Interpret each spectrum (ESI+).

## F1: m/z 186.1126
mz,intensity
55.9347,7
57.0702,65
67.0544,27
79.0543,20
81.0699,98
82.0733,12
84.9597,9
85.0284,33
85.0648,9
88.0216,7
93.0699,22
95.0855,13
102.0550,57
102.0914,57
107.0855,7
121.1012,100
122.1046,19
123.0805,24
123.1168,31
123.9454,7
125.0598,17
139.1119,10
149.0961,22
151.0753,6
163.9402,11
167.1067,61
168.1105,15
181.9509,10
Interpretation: Ion C9H16NO3+, likely [M+H]+ of C9H15NO3; structure open. A better scan would help confirm this. It comes off at 52 s.
Structure candidates for C9H15NO3 [M+H]+, most likely first: 0.06 CC(=O)CC(=O)NC(=O)CC(C)C (in silico); 0.05 2-methyl-N-(3-oxobutanoyl)butanamide, CCC(C)C(=O)NC(=O)CC(C)=O; 0.04 N-(3-oxobutanoyl)pentanamide, CCCCC(=O)NC(=O)CC(C)=O; 0.85 other
Annotated peaks: 57.0702 C4H9+; 67.0544 C5H7+; 79.0543 C6H7+; 81.0699 C6H9+; 85.0284 C4H5O2+; 85.0648 C5H9O+; 93.0699 C7H9+; 95.0855 C7H11+; 102.0550 C4H8NO2+; 102.0914 C5H12NO+; 107.0855 C8H11+; 123.0805 C8H11O+; 125.0598 C7H9O2+; 151.0753 C9H11O2+

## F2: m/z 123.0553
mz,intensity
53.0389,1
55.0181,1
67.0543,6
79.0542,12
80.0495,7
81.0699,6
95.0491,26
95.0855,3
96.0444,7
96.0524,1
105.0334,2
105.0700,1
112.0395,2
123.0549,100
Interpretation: Ion formula C6H7N2O+; adduct and structure open. It comes off at 56 s.

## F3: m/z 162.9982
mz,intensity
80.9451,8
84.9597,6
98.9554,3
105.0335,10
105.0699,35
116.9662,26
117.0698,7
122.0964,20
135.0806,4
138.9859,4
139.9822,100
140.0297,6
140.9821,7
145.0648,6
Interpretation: No confident match or formula. It comes off at 57 s.

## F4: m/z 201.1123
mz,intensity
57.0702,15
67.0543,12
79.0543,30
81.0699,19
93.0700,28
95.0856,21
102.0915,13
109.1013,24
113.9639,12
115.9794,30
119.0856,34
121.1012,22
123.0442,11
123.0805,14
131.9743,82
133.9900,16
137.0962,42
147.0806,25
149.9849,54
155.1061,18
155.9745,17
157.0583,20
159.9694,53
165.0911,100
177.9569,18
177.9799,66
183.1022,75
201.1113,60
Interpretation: Ion C10H17O4+, likely [M+H]+ of C10H16O4; structure open. It comes off at 52 s.
Annotated peaks: 57.0702 C4H9+; 67.0543 C5H7+; 79.0543 C6H7+; 81.0699 C6H9+; 93.0700 C7H9+; 95.0856 C7H11+; 109.1013 C8H13+; 119.0856 C9H11+; 121.1012 C9H13+; 123.0442 C7H7O2+; 123.0805 C8H11O+; 137.0962 C9H13O+; 147.0806 C10H11O+; 155.1061 C9H15O2+; 165.0911 C10H13O2+; 183.1022 C10H15O3+; 201.1113 C10H17O4+ precursor

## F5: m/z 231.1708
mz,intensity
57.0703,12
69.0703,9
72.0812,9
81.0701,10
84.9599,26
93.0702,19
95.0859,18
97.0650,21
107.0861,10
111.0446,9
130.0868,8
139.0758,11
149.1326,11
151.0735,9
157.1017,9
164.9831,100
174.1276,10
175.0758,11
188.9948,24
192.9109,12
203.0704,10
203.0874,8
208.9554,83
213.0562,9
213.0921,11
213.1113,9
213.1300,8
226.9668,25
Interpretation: Ion formula C11H23N2O3+; adduct and structure open. A better scan would help confirm this. It comes off at 62 s.

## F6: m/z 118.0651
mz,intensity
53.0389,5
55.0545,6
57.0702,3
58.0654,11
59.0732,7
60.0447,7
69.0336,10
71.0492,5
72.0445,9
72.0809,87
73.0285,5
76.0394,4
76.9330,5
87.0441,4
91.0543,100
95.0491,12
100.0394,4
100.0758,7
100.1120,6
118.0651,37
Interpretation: Ion formula probably C8H8N+. It comes off at 54 s.

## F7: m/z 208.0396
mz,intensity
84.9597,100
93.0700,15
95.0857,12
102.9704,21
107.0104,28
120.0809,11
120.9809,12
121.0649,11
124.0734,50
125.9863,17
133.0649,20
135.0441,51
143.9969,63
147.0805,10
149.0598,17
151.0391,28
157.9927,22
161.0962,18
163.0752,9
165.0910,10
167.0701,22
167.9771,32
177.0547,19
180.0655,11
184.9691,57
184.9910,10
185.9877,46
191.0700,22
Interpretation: Unknown. It comes off at 63 s.

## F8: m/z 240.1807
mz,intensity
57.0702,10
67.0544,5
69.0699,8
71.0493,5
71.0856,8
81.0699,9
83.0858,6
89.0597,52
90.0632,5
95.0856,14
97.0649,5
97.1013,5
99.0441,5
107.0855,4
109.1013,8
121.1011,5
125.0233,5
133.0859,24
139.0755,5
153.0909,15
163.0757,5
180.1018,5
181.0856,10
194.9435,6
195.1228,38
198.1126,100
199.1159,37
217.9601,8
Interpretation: Ion formula probably C10H26NO5+. A better scan would help confirm this. Much of the strong signal is not assigned to this ion. It comes off at 55 s.

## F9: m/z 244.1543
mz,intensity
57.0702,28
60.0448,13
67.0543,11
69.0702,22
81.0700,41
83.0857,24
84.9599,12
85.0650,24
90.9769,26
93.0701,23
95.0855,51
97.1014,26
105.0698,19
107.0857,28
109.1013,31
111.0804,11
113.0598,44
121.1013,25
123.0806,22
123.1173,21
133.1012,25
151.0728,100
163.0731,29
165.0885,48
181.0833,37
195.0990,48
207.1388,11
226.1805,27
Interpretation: Ion formula probably C12H22NO4+. It comes off at 57 s.
Annotated peaks: 57.0702 C4H9+; 67.0543 C5H7+; 69.0702 C5H9+; 81.0700 C6H9+; 83.0857 C6H11+; 85.0650 C5H9O+; 93.0701 C7H9+; 95.0855 C7H11+; 97.1014 C7H13+; 105.0698 C8H9+; 107.0857 C8H11+; 109.1013 C8H13+; 111.0804 C7H11O+; 113.0598 C6H9O2+; 121.1013 C9H13+; 123.0806 C8H11O+; 123.1173 C9H15+; 133.1012 C10H13+

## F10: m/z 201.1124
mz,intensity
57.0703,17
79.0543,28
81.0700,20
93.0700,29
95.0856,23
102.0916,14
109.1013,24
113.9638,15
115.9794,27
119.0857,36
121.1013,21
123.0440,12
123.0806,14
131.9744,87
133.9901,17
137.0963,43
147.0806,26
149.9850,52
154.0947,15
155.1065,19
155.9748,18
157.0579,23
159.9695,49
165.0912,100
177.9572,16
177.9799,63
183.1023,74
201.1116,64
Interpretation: Ion C10H17O4+, likely [M+H]+ of C10H16O4; structure open. It comes off at 62 s.
Annotated peaks: 57.0703 C4H9+; 79.0543 C6H7+; 81.0700 C6H9+; 93.0700 C7H9+; 95.0856 C7H11+; 109.1013 C8H13+; 119.0857 C9H11+; 121.1013 C9H13+; 123.0440 C7H7O2+; 123.0806 C8H11O+; 137.0963 C9H13O+; 147.0806 C10H11O+; 155.1065 C9H15O2+; 165.0912 C10H13O2+; 183.1023 C10H15O3+; 201.1116 C10H17O4+ precursor

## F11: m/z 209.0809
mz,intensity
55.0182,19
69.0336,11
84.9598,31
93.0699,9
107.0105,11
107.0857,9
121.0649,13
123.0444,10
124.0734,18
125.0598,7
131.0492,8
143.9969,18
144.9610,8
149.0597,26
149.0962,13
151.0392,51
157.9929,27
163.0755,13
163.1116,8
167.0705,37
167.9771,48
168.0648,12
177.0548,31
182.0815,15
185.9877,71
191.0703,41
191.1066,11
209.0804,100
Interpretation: Ion formula C11H13O4+; adduct and structure open. May be an in-source fragment. It comes off at 62 s.
Annotated peaks: 55.0182 C3H3O+; 69.0336 C4H5O+; 93.0699 C7H9+; 107.0857 C8H11+; 121.0649 C8H9O+; 123.0444 C7H7O2+; 125.0598 C7H9O2+; 131.0492 C9H7O+; 149.0597 C9H9O2+; 151.0392 C8H7O3+; 163.0755 C10H11O2+; 167.0705 C9H11O3+; 177.0548 C10H9O3+; 191.0703 C11H11O3+; 209.0804 C11H13O4+ precursor

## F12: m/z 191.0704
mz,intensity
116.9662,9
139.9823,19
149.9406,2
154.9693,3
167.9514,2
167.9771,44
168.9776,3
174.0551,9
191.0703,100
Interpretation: Ion formula probably C11H11O3+. A better scan would help confirm this. It comes off at 61 s.

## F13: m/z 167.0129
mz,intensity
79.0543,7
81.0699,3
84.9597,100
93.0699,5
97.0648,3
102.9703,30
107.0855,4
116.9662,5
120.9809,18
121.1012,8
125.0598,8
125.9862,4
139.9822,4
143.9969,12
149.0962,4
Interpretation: Likely calcium adduct ion: CaC5H7N2O2+. A better scan would help confirm this. It comes off at 59 s.

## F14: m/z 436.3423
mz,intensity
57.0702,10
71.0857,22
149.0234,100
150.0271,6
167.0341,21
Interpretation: Ion C26H46NO4+, likely [M+NH4]+ of C26H42O4; structure open. It comes off at 61 s.
Structure candidates for C26H42O4 [M+NH4]+, most likely first: 0.11 Dinonyl phthalate, CCCCCCCCCOC(=O)c1ccccc1C(=O)OCCCCCCCCC; 0.05 Octyl decyl phthalate, CCCCCCCCCCOC(=O)c1ccccc1C(=O)OCCCCCCCC; 0.04 1-O-heptyl 2-O-undecyl benzene-1,2-dicarboxylate, CCCCCCCCCCCOC(=O)c1ccccc1C(=O)OCCCCCCC; 0.03 bis(2-ethylheptyl) benzene-1,2-dicarboxylate, CCCCCC(CC)COC(=O)c1ccccc1C(=O)OCC(CC)CCCCC; 0.77 other
Annotated peaks: 57.0702 C4H9+; 71.0857 C5H11+; 149.0234 C8H5O3+; 167.0341 C8H7O4+

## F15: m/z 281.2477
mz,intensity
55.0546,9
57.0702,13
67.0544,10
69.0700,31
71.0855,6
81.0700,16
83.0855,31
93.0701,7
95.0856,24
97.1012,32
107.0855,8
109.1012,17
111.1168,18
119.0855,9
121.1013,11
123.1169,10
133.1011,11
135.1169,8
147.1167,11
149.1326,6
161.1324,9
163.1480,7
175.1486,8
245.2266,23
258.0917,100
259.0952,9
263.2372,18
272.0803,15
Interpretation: Ion formula C18H33O2+; adduct and structure open. It comes off at 59 s.
Annotated peaks: 55.0546 C4H7+; 57.0702 C4H9+; 67.0544 C5H7+; 69.0700 C5H9+; 71.0855 C5H11+; 81.0700 C6H9+; 83.0855 C6H11+; 93.0701 C7H9+; 95.0856 C7H11+; 97.1012 C7H13+; 107.0855 C8H11+; 109.1012 C8H13+; 111.1168 C8H15+; 119.0855 C9H11+; 121.1013 C9H13+; 123.1169 C9H15+; 133.1011 C10H13+; 135.1169 C10H15+; 147.1167 C11H15+; 149.1326 C11H17+; 163.1480 C12H19+; 245.2266 C18H29+; 263.2372 C18H31O+

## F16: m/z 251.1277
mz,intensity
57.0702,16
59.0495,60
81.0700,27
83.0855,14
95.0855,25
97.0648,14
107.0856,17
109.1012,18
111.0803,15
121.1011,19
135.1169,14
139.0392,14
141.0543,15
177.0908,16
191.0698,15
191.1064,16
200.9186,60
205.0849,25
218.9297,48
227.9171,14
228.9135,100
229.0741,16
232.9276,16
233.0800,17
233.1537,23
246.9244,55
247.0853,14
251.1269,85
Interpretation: Ion formula probably C14H19O4+. It comes off at 56 s.

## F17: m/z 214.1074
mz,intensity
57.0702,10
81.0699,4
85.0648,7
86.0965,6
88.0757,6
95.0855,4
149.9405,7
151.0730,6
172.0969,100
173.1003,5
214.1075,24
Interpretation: Ion C10H16NO4+, likely [M+H]+ of C10H15NO4; structure open. It comes off at 58 s.
Annotated peaks: 57.0702 C4H9+; 85.0648 C5H9O+; 86.0965 C5H12N+; 88.0757 C4H10NO+; 172.0969 C8H14NO3+; 214.1075 C10H16NO4+ precursor

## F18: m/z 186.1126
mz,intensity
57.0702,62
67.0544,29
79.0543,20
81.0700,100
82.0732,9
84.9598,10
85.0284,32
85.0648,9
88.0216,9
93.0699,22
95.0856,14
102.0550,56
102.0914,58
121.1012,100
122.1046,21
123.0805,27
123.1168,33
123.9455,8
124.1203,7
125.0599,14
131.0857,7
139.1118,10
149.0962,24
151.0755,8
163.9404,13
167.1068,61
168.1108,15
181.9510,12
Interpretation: Ion C9H16NO3+, likely [M+H]+ of C9H15NO3; structure open. A better scan would help confirm this. It comes off at 63 s.
Structure candidates for C9H15NO3 [M+H]+, most likely first: 0.06 CC(=O)CC(=O)NC(=O)CC(C)C (in silico); 0.05 2-methyl-N-(3-oxobutanoyl)butanamide, CCC(C)C(=O)NC(=O)CC(C)=O; 0.04 N-(3-oxobutanoyl)pentanamide, CCCCC(=O)NC(=O)CC(C)=O; 0.85 other
Annotated peaks: 57.0702 C4H9+; 67.0544 C5H7+; 79.0543 C6H7+; 81.0700 C6H9+; 85.0284 C4H5O2+; 85.0648 C5H9O+; 93.0699 C7H9+; 95.0856 C7H11+; 102.0550 C4H8NO2+; 102.0914 C5H12NO+; 123.0805 C8H11O+; 125.0599 C7H9O2+; 151.0755 C9H11O2+

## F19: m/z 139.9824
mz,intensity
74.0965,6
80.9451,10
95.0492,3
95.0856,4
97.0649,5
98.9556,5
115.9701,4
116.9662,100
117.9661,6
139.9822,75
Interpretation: Unassigned. It comes off at 62 s.

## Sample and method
MS platform: Q Exactive
Extract: ethyl acetate
Material: altertoxin II
Run type: standard
Method: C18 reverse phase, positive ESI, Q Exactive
Data set: Chemical and Genetic Fungal Diversity
Repository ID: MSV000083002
